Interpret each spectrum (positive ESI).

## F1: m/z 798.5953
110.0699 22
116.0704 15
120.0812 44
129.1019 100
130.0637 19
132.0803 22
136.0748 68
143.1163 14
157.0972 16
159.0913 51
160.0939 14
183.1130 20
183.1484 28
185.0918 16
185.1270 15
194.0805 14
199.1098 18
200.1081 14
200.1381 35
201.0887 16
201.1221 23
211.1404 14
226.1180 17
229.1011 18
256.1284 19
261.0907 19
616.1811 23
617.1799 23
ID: Low-mass fragments fit 132.0803 C9H10N+, 116.0704 C5H10NO2+. No confident formula. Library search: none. Observed at 7.3 min.

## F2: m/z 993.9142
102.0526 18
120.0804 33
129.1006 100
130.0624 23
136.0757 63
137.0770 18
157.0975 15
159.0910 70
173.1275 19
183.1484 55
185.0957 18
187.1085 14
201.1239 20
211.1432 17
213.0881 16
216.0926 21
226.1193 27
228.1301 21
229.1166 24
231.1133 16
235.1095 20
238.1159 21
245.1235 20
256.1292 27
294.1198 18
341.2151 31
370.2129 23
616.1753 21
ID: Low-mass fragments fit 136.0757 C8H10NO+. Often a marker: 136.0757 (tyrosine immonium); isomers are possible. No confident formula. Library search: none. Observed at 7.3 min.

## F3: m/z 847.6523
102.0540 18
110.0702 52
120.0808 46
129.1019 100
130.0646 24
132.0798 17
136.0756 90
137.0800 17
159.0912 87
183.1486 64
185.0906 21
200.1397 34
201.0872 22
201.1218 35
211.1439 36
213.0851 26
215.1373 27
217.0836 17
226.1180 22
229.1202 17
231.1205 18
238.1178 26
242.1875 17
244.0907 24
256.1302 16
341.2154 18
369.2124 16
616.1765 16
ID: Low-mass fragments fit 132.0798 C9H10N+, 130.0646 C9H8N+, 102.0540 C4H8NO2+. Often a marker: 130.0646 (indole methylene); isomers are possible. No confident formula. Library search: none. Observed at 7.3 min.

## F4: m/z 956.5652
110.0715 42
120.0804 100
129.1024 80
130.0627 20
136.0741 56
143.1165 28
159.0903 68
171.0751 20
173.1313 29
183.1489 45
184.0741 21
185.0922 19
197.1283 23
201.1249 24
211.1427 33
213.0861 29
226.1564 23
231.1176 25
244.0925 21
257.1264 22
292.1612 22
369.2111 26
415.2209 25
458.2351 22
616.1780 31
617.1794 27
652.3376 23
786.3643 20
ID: No confident formula. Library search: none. Observed at 7.3 min.

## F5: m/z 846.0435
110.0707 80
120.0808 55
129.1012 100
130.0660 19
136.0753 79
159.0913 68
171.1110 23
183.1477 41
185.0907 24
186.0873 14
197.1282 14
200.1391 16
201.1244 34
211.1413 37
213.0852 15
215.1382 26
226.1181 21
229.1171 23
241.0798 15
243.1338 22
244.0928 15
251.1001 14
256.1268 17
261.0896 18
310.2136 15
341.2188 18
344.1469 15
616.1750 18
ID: No confident formula. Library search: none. Observed at 7.4 min.

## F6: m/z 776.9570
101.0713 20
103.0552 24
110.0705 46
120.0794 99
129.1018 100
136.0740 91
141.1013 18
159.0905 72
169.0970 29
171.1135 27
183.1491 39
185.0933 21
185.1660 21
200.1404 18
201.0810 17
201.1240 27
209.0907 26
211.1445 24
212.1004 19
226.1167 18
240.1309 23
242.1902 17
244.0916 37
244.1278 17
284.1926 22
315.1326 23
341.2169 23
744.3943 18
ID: Low-mass fragments fit 101.0713 C4H9N2O+. No confident formula. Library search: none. Observed at 7.4 min.

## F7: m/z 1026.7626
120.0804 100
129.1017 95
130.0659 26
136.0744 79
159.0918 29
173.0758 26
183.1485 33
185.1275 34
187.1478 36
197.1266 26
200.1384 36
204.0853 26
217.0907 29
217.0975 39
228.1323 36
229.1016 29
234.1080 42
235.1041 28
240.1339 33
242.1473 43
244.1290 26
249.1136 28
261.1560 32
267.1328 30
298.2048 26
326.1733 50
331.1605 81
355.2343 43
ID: No confident formula. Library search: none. Observed at 7.5 min.

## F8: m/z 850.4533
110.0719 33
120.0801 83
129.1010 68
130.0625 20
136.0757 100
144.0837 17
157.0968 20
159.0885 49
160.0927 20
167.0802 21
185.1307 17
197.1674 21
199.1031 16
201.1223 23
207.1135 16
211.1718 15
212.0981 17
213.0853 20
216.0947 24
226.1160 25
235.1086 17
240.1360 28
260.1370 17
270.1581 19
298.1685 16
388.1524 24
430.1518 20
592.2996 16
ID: Low-mass fragments fit 136.0757 C8H10NO+. Often a marker: 136.0757 (tyrosine immonium); isomers are possible. No confident formula. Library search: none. Observed at 7.6 min.

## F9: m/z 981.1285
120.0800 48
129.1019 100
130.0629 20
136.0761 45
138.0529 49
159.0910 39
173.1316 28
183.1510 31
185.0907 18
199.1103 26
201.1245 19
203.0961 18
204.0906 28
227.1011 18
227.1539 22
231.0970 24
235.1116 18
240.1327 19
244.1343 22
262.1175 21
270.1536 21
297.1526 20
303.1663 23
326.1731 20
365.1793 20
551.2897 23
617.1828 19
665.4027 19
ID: Low-mass fragments fit 173.1316 C13H17+, 136.0761 C8H10NO+. Often a marker: 136.0761 (tyrosine immonium); isomers are possible. No confident formula. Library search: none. Observed at 7.6 min.

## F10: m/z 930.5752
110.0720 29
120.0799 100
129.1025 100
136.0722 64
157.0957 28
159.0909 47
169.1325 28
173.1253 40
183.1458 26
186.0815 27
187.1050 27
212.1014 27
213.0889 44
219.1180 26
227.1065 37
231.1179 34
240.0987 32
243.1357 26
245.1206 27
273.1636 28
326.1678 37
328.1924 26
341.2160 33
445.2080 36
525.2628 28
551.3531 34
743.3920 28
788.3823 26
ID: Low-mass fragments fit 159.0909 C10H11N2+. Often a marker: 159.0909 (tryptophan immonium); isomers are possible. No confident formula. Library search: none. Observed at 7.7 min.

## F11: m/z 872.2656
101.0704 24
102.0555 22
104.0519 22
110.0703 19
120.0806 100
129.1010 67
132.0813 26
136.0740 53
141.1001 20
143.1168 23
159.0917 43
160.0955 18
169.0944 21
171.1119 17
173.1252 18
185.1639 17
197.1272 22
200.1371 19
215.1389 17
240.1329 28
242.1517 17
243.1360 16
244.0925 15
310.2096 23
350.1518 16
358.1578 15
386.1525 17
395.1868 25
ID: Low-mass fragments fit 132.0813 C9H10N+, 102.0555 C4H8NO2+, 101.0704 C4H9N2O+. No confident formula. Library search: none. Observed at 7.7 min.

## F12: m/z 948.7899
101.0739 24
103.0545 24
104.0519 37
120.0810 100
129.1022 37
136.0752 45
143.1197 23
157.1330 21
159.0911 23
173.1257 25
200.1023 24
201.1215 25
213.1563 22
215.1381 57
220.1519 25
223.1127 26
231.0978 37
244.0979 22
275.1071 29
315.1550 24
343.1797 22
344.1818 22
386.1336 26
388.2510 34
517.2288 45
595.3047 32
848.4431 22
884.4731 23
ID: Low-mass fragments fit 103.0545 C8H7+. No confident formula. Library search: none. Observed at 8.1 min.

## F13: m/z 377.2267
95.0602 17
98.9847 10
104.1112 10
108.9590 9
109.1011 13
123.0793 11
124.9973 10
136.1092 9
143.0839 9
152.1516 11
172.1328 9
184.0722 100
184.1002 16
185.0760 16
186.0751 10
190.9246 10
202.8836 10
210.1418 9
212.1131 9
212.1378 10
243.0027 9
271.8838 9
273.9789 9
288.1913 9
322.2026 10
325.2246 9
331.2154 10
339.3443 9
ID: Low-mass fragments fit 109.1011 C8H13+, 95.0602 C5H7N2+. No confident formula. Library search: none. Observed at 8.8 min.

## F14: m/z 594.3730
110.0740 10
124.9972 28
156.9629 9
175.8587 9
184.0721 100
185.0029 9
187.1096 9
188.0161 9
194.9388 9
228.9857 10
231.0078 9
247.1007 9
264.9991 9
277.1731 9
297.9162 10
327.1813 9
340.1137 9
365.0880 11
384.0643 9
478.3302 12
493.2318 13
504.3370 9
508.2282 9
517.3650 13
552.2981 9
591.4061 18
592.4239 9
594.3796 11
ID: A weak lead: PC 21:1;O, C29H56NO9P, [M+H]+. Estimated probability 0.50. Observed at 9.2 min.
Annotated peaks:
- m/z 184.0721 C5H15NO4P+
- m/z 187.1096 C13H15O+
- m/z 327.1813 C17H27O6+
- m/z 340.1137 C12H23NO8P+
- m/z 478.3302 C24H49NO6P+
- m/z 517.3650 C28H54O6P+
- m/z 594.3796 precursor

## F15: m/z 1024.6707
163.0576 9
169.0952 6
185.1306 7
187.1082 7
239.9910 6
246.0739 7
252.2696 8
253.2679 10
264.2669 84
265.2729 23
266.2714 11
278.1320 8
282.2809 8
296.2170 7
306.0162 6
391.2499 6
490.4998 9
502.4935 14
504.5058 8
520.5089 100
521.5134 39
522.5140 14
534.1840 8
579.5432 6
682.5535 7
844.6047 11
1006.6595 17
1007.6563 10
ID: Tentative composition C52H98NO18+. The call may need more than this one scan. Some main peaks are unassigned, so the spectrum may be mixed. Observed at 12.0 min.

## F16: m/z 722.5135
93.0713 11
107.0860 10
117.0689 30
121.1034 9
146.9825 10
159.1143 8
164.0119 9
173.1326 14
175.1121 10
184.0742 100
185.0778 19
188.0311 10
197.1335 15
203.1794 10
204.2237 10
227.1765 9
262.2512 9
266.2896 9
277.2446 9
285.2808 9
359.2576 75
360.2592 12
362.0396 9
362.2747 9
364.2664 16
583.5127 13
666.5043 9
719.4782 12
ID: Likely the lipid PE O-36:6 (C41H72NO7P, [M+H]+). Estimated probability 0.76. Observed at 13.0 min.
Annotated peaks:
- m/z 107.0860 C8H11+
- m/z 117.0689 C9H9+
- m/z 146.9825 C4H4O4P+
- m/z 173.1326 C13H17+
- m/z 175.1121 C12H15O+
- m/z 184.0742 C12H10NO+
- m/z 188.0311 C3H11NO6P+
- m/z 203.1794 C15H23+
- m/z 262.2512 C18H32N+
- m/z 359.2576 C23H35O3+

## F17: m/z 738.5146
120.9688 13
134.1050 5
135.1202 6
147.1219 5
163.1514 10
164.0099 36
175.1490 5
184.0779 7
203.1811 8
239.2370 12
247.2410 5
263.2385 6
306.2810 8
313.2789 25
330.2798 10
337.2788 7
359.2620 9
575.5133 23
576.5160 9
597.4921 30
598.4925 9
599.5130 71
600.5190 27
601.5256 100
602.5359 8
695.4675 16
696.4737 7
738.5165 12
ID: Neutral losses: C2H8NO4P to 597.4921. No confident formula. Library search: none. Observed at 13.2 min.

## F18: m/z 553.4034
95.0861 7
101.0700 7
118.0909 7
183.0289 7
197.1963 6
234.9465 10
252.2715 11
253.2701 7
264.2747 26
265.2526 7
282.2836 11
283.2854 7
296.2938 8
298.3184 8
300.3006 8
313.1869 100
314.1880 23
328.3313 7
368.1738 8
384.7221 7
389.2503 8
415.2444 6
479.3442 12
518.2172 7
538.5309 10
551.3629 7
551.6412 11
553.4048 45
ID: Low-mass fragments fit 101.0700 C4H9N2O+, 95.0861 C7H11+. No confident formula. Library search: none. Observed at 13.4 min.

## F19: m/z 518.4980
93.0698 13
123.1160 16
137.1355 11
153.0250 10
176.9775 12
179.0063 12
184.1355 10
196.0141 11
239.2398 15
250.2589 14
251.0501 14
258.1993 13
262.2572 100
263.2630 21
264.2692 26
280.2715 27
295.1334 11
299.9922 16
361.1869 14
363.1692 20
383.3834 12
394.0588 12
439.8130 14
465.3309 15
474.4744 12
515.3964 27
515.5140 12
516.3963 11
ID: Low-mass fragments fit 123.1160 C9H15+, 93.0698 C7H9+. No confident formula. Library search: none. Observed at 13.4 min.

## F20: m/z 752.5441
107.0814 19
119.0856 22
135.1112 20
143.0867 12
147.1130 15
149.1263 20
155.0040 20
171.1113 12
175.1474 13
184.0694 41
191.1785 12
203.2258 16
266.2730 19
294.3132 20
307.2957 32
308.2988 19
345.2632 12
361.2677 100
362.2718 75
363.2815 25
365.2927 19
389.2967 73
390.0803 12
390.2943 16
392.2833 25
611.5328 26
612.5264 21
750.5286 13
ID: Low-mass fragments fit 135.1112 C5H15N2O2+, 119.0856 C9H11+. No confident formula. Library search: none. Observed at 13.7 min.

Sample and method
Species: Homo sapiens
Mass spectrometer: maXis
Method: aqueous extract, maXis
Material: gastrointestinal mucosal biopsy or stool
Dataset: Human dataset
Tags: Human, Gastrointestinal tract
MassIVE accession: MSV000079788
